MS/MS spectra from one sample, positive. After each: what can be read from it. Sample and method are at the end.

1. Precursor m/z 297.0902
high, >20%	137.005 [C7H5OS+]
mid, 5-20%	126.055 [C6H8NO2+], 138.009, 154.032 [C7H8NOS+], 208.042 [C10H10NO2S+ (C3H7NO2 lost)]
low, <5%	139.002, 144.065
Best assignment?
Ion C13H17N2O4S+, likely [M+H]+ of C13H16N2O4S; structure open. Eluted at 2.8 min.
Candidates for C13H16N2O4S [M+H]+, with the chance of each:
- O=C(O)CCNC(=O)CCNC(=S)c1ccc(O)cc1 (in silico): 0.14
- none of these: 0.86

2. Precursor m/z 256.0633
high, >20%	120.046, 125.005 [C6H5OS+], 170.028 [C7H8NO2S+ (C4H6O2 lost)]
mid, 5-20%	87.043 [C4H7O2+], 126.006, 141.025, 147.117, 152.020, 170.099, 172.026, 176.069
low, <5%	105.001 [C3H5O2S+], 105.069 [C8H9+], 121.048, 127.003 [C5H3O4+], 130.087, 135.080 [C9H11O+], 149.100, 171.030, 174.053, 175.032, 188.041, 189.073, 227.067, 239.023, 256.063 [C11H14NO4S+ precursor]
Best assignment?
Tentative composition C11H14NO4S+. Eluted at 2.9 min.

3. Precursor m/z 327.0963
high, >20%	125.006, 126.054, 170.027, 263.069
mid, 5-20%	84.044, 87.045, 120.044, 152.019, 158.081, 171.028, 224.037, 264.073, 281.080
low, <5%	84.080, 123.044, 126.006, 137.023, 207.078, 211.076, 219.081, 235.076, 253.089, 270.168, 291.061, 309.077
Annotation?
Fragments with one fitting formula: 87.045 C4H7O2+, 84.044 C4H6NO+. Eluted at 3.0 min.

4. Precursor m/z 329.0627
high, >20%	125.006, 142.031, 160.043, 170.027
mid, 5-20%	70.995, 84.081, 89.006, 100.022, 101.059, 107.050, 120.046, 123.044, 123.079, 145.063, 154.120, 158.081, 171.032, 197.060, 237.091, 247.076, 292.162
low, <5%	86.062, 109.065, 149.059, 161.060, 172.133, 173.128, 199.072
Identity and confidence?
Fragments with one fitting formula: 107.050 C7H7O+. Ranked ion formulas (unconfirmed): C13H17N2O4S2+ 0.20. Eluted at 3.1 min.

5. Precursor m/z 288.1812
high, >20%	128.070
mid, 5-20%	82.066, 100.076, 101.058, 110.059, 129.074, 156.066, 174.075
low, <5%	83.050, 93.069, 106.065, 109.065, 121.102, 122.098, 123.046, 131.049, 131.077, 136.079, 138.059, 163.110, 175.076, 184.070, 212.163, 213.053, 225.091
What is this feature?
Fragments with one fitting formula: 100.076 C5H10NO+, 82.066 C5H8N+. Ranked ion formulas (unconfirmed): C14H26NO5+ 0.29. Eluted at 3.1 min.

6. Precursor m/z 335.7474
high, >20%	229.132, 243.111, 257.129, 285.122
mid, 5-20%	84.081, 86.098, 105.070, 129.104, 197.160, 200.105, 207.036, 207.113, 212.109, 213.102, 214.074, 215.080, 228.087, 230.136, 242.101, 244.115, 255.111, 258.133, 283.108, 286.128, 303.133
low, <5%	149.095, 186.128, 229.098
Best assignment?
Fragments with one fitting formula: 105.070 C8H9+, 84.081 C5H10N+. Possible markers: 84.081 (lysine or pipecolate immonium). Eluted at 3.9 min.

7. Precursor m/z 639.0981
high, >20%	305.150, 311.054 [C17H11O6+], 333.065, 337.034, 419.076 [C23H15O8+], 420.079, 465.079 [C24H17O10+], 621.087 [C30H21O15+ (H2O lost)], 639.101 [C30H23O16+ precursor]
mid, 5-20%	153.019 [C7H5O4+], 267.066 [C16H11O4+], 285.120, 287.136, 288.147, 303.130, 306.155, 312.059, 323.141, 338.040, 344.167, 364.094, 367.210, 368.215, 369.229, 389.172, 401.183, 466.087 [C24H18O10+•], 622.093
Which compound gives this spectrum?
Ion C30H23O16+, likely [M+H]+ of C30H22O16; structure open. Eluted at 3.9 min.

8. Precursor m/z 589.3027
high, >20%	299.140 [C17H19N2O3+], 346.194 [C24H26O2+•], 348.210 [C24H28O2+•], 406.214, 421.235, 464.219, 465.225, 466.232 [C26H32N3O5+], 467.238, 589.300 [C33H41N4O6+ precursor]
mid, 5-20%	300.140, 333.188, 334.184, 343.166 [C19H23N2O4+], 349.211, 392.198, 405.206 [C26H29O4+], 407.219, 420.228 [C25H30N3O3+], 422.237, 447.216 [C28H31O5+], 448.221 [C26H30N3O4+], 586.441
low, <5%	255.119, 301.151 [C12H21N4O5+], 344.168, 347.200, 393.202
Identity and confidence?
Ion C33H41N4O6+, likely [M+H]+ of C33H40N4O6; structure open. Class: Tetrapyrroles and derivatives. Eluted at 4.6 min.
Candidates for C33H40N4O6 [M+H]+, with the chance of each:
- CC=C1C(=CC2=NC(=Cc3[nH]c(CC4NC(=O)C(CC)=C4C)c(C)c3CCC(=O)O)C(CCC(=O)O)=C2C)NC(=O)C1C (in silico): 0.13
- none of these: 0.87

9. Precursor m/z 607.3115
high, >20%	148.076 [C9H10NO+], 166.086 [C9H12NO2+], 291.172 [C19H21N3+•]
mid, 5-20%	84.081 [C5H10N+], 150.093, 167.088, 168.102 [C9H14NO2+], 181.088, 211.090, 267.124 [C15H15N4O+], 273.159 [C16H21N2O2+], 292.168, 293.185 [C16H25N2O3+], 299.141 [C20H17N3+•], 351.214, 357.156 [C18H21N4O4+], 452.228, 465.217 [C30H29N2O3+], 480.213 [C26H30N3O6+], 482.236, 587.293, 604.390, 607.308 [C33H43N4O7+ precursor]
low, <5%	149.081, 171.102 [C9H15O3+], 367.214 [C21H27N4O2+], 464.210, 481.214
What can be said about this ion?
Ion C33H43N4O7+, likely [M+H]+ of C33H42N4O7; structure open. Class: Tetrapyrroles and derivatives. Eluted at 4.7 min.

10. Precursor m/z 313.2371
high, >20%	141.126, 277.217 [C18H29O2+ (2 H2O lost)]
mid, 5-20%	71.050 [C4H7O+], 71.087, 79.055 [C6H7+], 81.070 [C6H9+], 83.086 [C6H11+], 91.056, 93.070 [C7H9+], 95.086 [C7H11+], 97.065 [C6H9O+], 98.068, 99.080 [C6H11O+], 105.071, 107.085 [C8H11+], 109.065 [C7H9O+], 109.101 [C8H13+], 111.079, 117.072, 119.084, 123.080 [C8H11O+], 127.111 [C8H15O+], 133.102 [C10H13+], 147.117 [C11H15+], 151.110, 153.127 [C10H17O+], 157.100 [C12H13+], 163.109
Annotation?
Ion formula C18H33O4+; adduct and structure open. Eluted at 5.0 min.

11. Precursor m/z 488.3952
high, >20%	116.071 [C5H10NO2+], 134.081 [C5H12NO3+]
mid, 5-20%	135.084, 488.397 [C27H54NO6+ precursor]
low, <5%	88.076, 111.081, 119.087, 121.099, 123.042, 123.080, 137.057, 139.005, 139.110, 147.113, 149.097, 149.131, 151.112, 165.091, 187.107, 195.099, 201.129, 207.095, 209.080, 283.223, 485.280, 486.352
What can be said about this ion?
Tentative composition C27H54NO6+. Eluted at 5.6 min.

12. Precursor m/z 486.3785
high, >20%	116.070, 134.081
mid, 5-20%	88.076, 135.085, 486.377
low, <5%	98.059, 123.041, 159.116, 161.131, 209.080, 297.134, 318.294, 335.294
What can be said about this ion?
Ranked ion formulas (unconfirmed): C27H52NO6+ 0.70. If C27H52NO6+: fragment formulas: 134.081 C5H12NO3+, 116.070 C5H10NO2+, 88.076 C4H10NO+. Eluted at 5.7 min.

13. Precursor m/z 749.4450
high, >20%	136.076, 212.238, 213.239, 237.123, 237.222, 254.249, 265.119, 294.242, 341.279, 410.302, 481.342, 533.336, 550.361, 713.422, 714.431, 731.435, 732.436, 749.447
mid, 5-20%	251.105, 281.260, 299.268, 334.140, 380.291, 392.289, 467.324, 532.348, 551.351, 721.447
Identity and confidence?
Losses from the precursor: H2O to 731.435, 2 H2O to 713.422. Fragments with one fitting formula: 136.076 C8H10NO+. Possible markers: 136.076 (tyrosine immonium). Eluted at 5.8 min.

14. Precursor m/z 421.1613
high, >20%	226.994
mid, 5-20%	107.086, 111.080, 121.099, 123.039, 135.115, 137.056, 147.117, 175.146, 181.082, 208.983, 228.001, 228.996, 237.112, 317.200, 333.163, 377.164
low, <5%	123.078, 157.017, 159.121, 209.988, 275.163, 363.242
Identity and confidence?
Fragments with one fitting formula: 147.117 C11H15+, 107.086 C8H11+. Eluted at 6.0 min.

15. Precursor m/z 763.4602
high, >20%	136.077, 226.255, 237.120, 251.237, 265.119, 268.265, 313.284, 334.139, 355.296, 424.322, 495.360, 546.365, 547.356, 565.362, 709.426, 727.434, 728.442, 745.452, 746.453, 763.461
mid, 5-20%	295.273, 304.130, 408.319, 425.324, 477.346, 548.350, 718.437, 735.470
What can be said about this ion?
Losses from the precursor: H2O to 745.452, CH3NO to 718.437, 3 H2O to 709.426. Eluted at 6.1 min.

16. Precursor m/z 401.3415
high, >20%	145.100, 147.116 [C11H15+], 159.116 [C12H15+], 213.163 [C16H21+], 255.211 [C19H27+], 383.331 [C27H43O+ (H2O lost)], 384.338 [C27H44O+•]
mid, 5-20%	105.071, 107.086 [C8H11+], 109.101 [C8H13+], 119.086 [C9H11+], 121.099, 131.086 [C10H11+], 133.103, 143.085 [C11H11+], 157.099, 161.134, 171.118, 173.133 [C13H17+], 175.145, 197.133, 199.148 [C15H19+], 201.165, 227.180 [C17H23+], 241.197, 253.194, 254.201, 275.240
Best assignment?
Ion C27H45O2+, likely [M+H]+ of C27H44O2; structure open. Class: Steroids and steroid derivatives. Eluted at 6.1 min.
Candidates, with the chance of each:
- 5beta-cholestane-3alpha,7alpha,12alpha,26-tetrol, CC(CO)CCCC(C)C1CCC2C3C(O)CC4CC(O)CCC4(C)C3CC(O)C12C as [M+H-2H2O]+: 0.09
- Colestolone, CC(C)CCCC(C)C1CC(=O)C2=C3CCC4CC(O)CCC4(C)C3CCC21C as [M+H]+: 0.05
- Cholesta-5,7-diene-1,3-diol, CC(C)CCCC(C)C1CCC2C3=CC=C4CC(O)CC(O)C4(C)C3CCC21C as [M+H]+: 0.03
- none of these: 0.83

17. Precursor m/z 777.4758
high, >20%	136.076 [C8H10NO+], 237.123, 240.269 [C16H34N+], 265.117, 327.301 [C19H39N2O2+], 334.140 [C16H20N3O5+], 369.311 [C21H41N2O3+], 422.335, 438.332 [C24H44N3O4+], 509.370, 561.363, 596.399, 741.454 [C39H61N6O8+ (2 H2O lost)], 742.453, 749.474, 759.465 [C39H63N6O9+ (H2O lost)], 760.471 [C39H64N6O9+•], 777.479 [C39H65N6O10+ precursor]
mid, 5-20%	241.270, 251.101 [C10H13N5O3+•], 265.254, 282.280 [C18H36NO+], 304.130 [C15H18N3O4+], 478.329, 578.389, 579.378 [C35H51N2O5+], 723.451 [C37H63N4O10+ (C2H2N2 lost)], 732.473
Which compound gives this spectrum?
Ion C39H65N6O10+, likely [M+H]+ of C39H64N6O10; structure open. Eluted at 6.4 min.

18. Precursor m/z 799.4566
high, >20%	799.456 [C39H64N6NaO10+ precursor]
low, <5%	123.041, 123.079 [C6H9N3+•], 137.054, 181.080, 195.098, 197.078, 209.077, 223.091 [C6H12N6NaO2+], 233.114, 237.109, 255.119, 307.154, 337.164, 355.170, 365.119, 408.218, 417.215, 423.200, 443.141, 755.428 [C37H60N6NaO9+ (C2H4O lost)], 769.446 [C38H62N6NaO9+ (CH2O lost)], 781.445 [C39H62N6NaO9+ (H2O lost)], 783.464, 796.451, 796.572, 797.426, 797.515
Best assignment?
Ion C39H64N6NaO10+, likely [M+Na]+ of C39H64N6O10; structure open. This ion alone may not settle the call. Eluted at 6.4 min.

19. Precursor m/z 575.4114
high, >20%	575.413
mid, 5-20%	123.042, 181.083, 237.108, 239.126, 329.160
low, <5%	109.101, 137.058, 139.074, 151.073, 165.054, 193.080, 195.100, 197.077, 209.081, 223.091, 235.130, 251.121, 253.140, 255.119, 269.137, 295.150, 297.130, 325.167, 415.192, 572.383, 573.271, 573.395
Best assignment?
Fragments with one fitting formula: 109.101 C8H13+. Eluted at 7.4 min.

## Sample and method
Sample origin: Ceratotherium simum simum
Instrument: maXis
Preparation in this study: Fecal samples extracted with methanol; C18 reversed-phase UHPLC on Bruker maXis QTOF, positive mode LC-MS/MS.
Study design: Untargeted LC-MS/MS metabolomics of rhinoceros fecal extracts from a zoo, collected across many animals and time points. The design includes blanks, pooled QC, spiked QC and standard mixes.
Extract: methanol
Method: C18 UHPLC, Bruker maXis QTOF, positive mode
Material: feces
Data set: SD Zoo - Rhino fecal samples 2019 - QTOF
Keywords: rhino, transition, fecal metabolome
